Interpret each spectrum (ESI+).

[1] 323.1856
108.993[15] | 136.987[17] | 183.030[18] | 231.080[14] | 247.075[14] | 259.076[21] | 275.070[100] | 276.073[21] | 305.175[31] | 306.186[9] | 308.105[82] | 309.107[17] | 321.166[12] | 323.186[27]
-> Best ion formula, uncertain: C18H27O5+. Much of the strong signal is not assigned to this ion. Retention time: 585 s.

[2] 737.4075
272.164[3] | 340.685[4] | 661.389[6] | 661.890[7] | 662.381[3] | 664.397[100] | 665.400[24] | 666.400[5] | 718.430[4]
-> Formula candidates: C46H57O8+, score 0.15. Retention time: 588 s.

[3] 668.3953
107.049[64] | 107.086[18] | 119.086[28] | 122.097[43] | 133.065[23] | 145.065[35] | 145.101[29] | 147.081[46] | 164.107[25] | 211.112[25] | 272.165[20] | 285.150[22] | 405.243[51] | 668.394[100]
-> Formula candidates: C35H59NO9P+, score 0.52; C42H54NO6+, score 0.19. Top candidate: [M+H]+ of C35H58NO9P. If C35H59NO9P+: assigned ions: 405.243 C20H38O6P+, 164.107 C10H14NO+, 147.081 C10H11O+, 145.101 C11H13+, 145.065 C10H9O+, 133.065 C9H9O+, 122.097 C8H12N+, 119.086 C9H11+, 107.086 C8H11+, 107.049 C7H7O+. Retention time: 641 s.

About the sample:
Organism: Burkholderia
Acquired on: impact
Preparation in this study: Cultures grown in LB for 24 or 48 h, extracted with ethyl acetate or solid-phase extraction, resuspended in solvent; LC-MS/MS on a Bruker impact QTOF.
Medium: LB
Time: 24 h
Strain: Burkholderia multivorans CF-1
Extract: ethyl acetate
Project: Burkholderia trimethoprim LB
